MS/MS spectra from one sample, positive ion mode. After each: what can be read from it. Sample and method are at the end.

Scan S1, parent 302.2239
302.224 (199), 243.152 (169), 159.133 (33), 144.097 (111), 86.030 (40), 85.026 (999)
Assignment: Precursor loses C3H9N to 243.152. Candidate ion formulas, none certain: C18H28N3O+, score 0.52. The first would be C18H27N3O as [M+H]+. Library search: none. Elutes at 4.3 min.

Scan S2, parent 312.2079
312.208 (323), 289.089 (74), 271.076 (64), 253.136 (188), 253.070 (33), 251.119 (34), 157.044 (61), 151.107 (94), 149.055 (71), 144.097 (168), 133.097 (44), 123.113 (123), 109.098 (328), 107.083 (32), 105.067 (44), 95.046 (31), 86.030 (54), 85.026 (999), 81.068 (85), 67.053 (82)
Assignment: Precursor loses C3H9N to 253.136. By mass alone: 151.107 C5H15N2O3+. Formula: undetermined. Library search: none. Elutes at 4.3 min.

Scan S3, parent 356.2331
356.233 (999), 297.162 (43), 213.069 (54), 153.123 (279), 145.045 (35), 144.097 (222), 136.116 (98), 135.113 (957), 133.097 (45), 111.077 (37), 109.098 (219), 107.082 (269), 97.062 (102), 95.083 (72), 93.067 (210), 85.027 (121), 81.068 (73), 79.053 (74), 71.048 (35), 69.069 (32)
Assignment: Candidate ion formulas, none certain: C21H30N3O2+, score 0.23. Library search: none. Elutes at 4.3 min.

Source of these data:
Species: Homo sapiens
MS platform: impact
Material: Urine
Clinical group: non-type 1 diabetes
Method: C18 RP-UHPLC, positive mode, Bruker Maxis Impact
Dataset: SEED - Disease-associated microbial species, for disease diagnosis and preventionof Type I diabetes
